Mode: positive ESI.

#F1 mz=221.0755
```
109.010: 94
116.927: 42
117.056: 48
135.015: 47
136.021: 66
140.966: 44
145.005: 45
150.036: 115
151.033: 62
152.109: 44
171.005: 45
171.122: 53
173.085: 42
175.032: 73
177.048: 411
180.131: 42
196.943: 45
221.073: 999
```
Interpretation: Likely 2-(4-Morpholinyl)benzothiazole, c1ccc2sc(N3CCOCC3)nc2c1 (C11H12N2OS, [M+H]+). Likely class: Benzothiazoles. Observed at 5.2 min.
Chance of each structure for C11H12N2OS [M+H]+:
0.79 2-(4-Morpholinyl)benzothiazole, c1ccc2sc(N3CCOCC3)nc2c1
0.04 4-(1,2-benzothiazol-3-yl)morpholine, c1ccc2c(N3CCOCC3)nsc2c1
0.17 other
Peak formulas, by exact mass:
109.010: C6H5S+ (C5H8N2O lost)
136.021: C7H6NS+ (C4H7NO lost)
150.036: C8H8NS+ (C3H5NO lost)
151.033: C7H7N2S+ (C4H6O lost)
175.032: C9H7N2S+ (C2H6O lost)
177.048: C9H9N2S+ (C2H4O lost)
221.073: precursor

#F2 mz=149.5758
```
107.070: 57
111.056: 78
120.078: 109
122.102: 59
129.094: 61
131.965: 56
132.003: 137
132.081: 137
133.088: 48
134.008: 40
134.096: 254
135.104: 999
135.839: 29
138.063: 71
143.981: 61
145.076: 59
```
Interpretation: Formula: undetermined. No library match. Observed at 4.3 min.

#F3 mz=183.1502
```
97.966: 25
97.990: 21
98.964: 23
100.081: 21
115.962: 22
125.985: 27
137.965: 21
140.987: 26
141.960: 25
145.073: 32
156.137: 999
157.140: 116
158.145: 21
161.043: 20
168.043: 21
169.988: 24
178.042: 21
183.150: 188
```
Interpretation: C10H19N2O+; most likely C10H18N2O as [M+H]+. No structure assigned. This scan alone may not settle the call. Observed at 4.3 min.
Peak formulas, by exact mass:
156.137: C9H18NO+ (HCN lost)
183.150: precursor

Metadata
Sample origin: Streptococcus pneumoniae
MS platform: maXis
Material: biofilm extract
Data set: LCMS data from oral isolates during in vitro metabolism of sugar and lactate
